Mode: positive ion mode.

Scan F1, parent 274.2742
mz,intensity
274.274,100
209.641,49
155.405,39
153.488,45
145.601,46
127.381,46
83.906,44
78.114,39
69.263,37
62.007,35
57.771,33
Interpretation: Best ion formula, uncertain: C16H36NO2+. A better scan would help confirm this. Some main peaks are unassigned, so the spectrum may be mixed. Observed at 3.4 min.

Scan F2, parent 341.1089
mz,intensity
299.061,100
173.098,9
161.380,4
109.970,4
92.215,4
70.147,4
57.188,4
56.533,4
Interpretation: Likely siloxane background ion. Confidence 0.95. Observed at 3.4 min.

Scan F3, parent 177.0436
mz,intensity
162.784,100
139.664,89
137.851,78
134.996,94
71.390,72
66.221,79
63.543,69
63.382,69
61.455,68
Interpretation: Reads as calcium adduct ion (CaC5H13O4+). A better scan would help confirm this. Confidence 0.94. Observed at 3.4 min.

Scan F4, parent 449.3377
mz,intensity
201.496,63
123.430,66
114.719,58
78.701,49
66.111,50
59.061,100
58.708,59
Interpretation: Best ion formula, uncertain: C26H45N2O4+. A better scan would help confirm this. Some main peaks are unassigned, so the spectrum may be mixed. Observed at 3.4 min.

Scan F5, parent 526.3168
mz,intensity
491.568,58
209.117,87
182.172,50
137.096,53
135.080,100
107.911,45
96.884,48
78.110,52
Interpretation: Ion formula C31H44NO6+; adduct and structure open. A better scan would help confirm this. Some main peaks are unassigned, so the spectrum may be mixed. Observed at 3.4 min.

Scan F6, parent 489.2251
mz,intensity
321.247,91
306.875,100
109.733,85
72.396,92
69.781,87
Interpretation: Ion formula C28H34NaO6+; adduct and structure open. Another ion of the same compound would help confirm this. Some main peaks are unassigned, so the spectrum may be mixed. Observed at 3.4 min.

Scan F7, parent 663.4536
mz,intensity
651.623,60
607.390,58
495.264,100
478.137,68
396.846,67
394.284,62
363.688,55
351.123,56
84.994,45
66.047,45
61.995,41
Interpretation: Ion formula C42H64O4P+; adduct and structure open. A better scan would help confirm this. Some main peaks are unassigned, so the spectrum may be mixed. Observed at 3.5 min.

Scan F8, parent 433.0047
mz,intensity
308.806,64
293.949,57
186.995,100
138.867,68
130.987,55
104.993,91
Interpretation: Likely inorganic or metal-containing ion. Confidence 0.65. Observed at 3.5 min.

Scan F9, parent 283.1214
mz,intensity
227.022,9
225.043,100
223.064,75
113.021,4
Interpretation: Likely siloxane background ion. Confidence 0.95. Observed at 3.5 min.

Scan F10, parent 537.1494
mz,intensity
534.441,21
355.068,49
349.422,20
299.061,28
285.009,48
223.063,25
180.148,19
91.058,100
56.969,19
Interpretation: Likely siloxane background ion. Confidence 0.95. Observed at 3.5 min.

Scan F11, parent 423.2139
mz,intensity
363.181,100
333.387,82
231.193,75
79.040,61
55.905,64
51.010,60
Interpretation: Ion formula C24H32NaO5+; adduct and structure open. Another ion of the same compound would help confirm this. Some main peaks are unassigned, so the spectrum may be mixed. Observed at 3.5 min.

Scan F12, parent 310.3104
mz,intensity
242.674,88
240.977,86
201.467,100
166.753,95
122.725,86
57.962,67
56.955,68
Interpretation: Best ion formula, uncertain: C20H40NO+. Some main peaks are unassigned, so the spectrum may be mixed. Observed at 3.5 min.

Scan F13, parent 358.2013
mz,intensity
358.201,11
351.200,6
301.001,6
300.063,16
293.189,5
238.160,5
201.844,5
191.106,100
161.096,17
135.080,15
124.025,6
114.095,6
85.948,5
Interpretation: Likely Bisphenol A diglycidyl ether, CC(C)(c1ccc(OCC2CO2)cc1)c1ccc(OCC2CO2)cc1 (C21H24O4, [M+NH4]+). Likely class: Benzene and substituted derivatives. A better scan would help confirm this. Confidence 0.88. Observed at 3.5 min.
Peak formulas, by exact mass: 358.201: C21H28NO4+ precursor; 238.160: C17H20N+; 191.106: C12H15O2+ (piece *C(C)(C)c1ccc(OCC2CO2)cc1); 161.096: C11H13O+; 135.080: C9H11O+
Possible structures for C21H24O4 [M+NH4]+ (probability): 88% Bisphenol A diglycidyl ether, CC(C)(c1ccc(OCC2CO2)cc1)c1ccc(OCC2CO2)cc1; 12% none of these

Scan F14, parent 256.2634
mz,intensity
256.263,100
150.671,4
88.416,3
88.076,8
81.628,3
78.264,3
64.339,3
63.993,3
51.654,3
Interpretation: Ion formula C16H34NO+; adduct and structure open. A better scan would help confirm this. Observed at 3.5 min.

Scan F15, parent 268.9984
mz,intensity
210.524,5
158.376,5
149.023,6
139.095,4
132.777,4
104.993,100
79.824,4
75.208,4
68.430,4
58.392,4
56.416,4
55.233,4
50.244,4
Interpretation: Reads as salt cluster ion (C6H9O6Na4+). A better scan would help confirm this. Confidence 0.95. Observed at 3.5 min.

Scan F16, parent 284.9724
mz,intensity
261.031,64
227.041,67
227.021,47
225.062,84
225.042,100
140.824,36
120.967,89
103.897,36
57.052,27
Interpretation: Likely siloxane background ion. Confidence 0.95. The spectrum may be mixed. Observed at 3.5 min.

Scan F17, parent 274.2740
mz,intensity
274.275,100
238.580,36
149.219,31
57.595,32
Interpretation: Best ion formula, uncertain: C16H36NO2+. A better scan would help confirm this. Observed at 3.5 min.

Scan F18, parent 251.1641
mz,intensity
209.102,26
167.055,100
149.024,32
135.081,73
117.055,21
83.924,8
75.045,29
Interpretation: Best ion formula, uncertain: C15H23O3+. Some main peaks are unassigned, so the spectrum may be mixed. Observed at 3.6 min.

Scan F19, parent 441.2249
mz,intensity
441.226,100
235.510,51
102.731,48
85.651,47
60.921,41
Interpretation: Best ion formula, uncertain: C24H34NaO6+. Another ion of the same compound would help confirm this. Some main peaks are unassigned, so the spectrum may be mixed. Observed at 3.6 min.

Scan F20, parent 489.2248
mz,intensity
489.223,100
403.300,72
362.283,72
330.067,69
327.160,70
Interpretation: Ion formula C28H34NaO6+; adduct and structure open. Another ion of the same compound would help confirm this. Some main peaks are unassigned, so the spectrum may be mixed. Observed at 3.6 min.

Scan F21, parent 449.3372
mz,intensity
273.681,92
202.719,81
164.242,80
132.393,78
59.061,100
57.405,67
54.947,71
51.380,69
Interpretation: Best ion formula, uncertain: C26H45N2O4+. A better scan would help confirm this. Some main peaks are unassigned, so the spectrum may be mixed. The spectrum may be mixed. Observed at 3.6 min.

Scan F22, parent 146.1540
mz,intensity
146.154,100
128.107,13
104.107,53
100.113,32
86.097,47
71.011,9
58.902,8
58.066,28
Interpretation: Ion C8H20NO+, likely [M+H]+ of C8H19NO; structure open. Likely class: Organonitrogen compounds. Confidence 0.89. Observed at 3.6 min.
Peak formulas, by exact mass: 146.154: C8H20NO+ precursor; 104.107: C5H14NO+ loss of C3H6; 100.113: C6H14N+ loss of C2H6O; 86.097: C5H12N+ loss of C3H8O; 58.066: C3H8N+ loss of C5H12O
Possible structures for C8H19NO [M+H]+ (probability): 31% N-ethyl-N-propylpropan-1-amine oxide, CCC[N+]([O-])(CC)CCC; 6% CCCC[N+](C)([O-])CCC (in silico); 63% none of these

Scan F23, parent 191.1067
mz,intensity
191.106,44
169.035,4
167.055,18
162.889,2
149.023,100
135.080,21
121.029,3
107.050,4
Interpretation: Ion formula C12H15O2+; adduct and structure open. Another ion of the same compound would help confirm this. Some main peaks are unassigned, so the spectrum may be mixed. Observed at 3.6 min.

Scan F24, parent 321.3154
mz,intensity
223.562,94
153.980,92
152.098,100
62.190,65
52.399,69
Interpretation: Ion formula C22H41O+; adduct and structure open. Another ion of the same compound would help confirm this. Some main peaks are unassigned, so the spectrum may be mixed. Observed at 3.6 min.

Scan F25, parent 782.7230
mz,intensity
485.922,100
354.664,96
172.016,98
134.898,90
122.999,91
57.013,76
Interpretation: Best ion formula, uncertain: C48H96NO6+. A better scan would help confirm this. Some main peaks are unassigned, so the spectrum may be mixed. Observed at 3.6 min.

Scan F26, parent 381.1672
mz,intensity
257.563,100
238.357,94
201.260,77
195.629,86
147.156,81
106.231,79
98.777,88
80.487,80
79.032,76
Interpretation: Ion formula C21H26NaO5+; adduct and structure open. Another ion of the same compound would help confirm this. Some main peaks are unassigned, so the spectrum may be mixed. Observed at 3.7 min.

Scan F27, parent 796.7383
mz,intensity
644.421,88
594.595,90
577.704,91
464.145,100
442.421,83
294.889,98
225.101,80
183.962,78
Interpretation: Best ion formula, uncertain: C49H98NO6+. Some main peaks are unassigned, so the spectrum may be mixed. Observed at 3.7 min.

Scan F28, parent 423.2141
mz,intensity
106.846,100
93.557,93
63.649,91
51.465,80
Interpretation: Ion formula C24H32NaO5+; adduct and structure open. Another ion of the same compound would help confirm this. Some main peaks are unassigned, so the spectrum may be mixed. Observed at 3.7 min.

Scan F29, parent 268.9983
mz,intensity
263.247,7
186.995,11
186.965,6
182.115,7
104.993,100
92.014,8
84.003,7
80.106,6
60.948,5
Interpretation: Reads as salt cluster ion (C6H9O6Na4+). A better scan would help confirm this. Confidence 0.95. Observed at 3.7 min.

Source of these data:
Sample origin: Homo sapiens
MS platform: Thermo Scientific Q Exactive Orbitrap
Clinical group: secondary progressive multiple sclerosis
Method: lipidomics positive mode
Material: cerebrospinal fluid
Treatment: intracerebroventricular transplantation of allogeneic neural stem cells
Time: run-in end (before transplantation)
This injection: time group: REND
Data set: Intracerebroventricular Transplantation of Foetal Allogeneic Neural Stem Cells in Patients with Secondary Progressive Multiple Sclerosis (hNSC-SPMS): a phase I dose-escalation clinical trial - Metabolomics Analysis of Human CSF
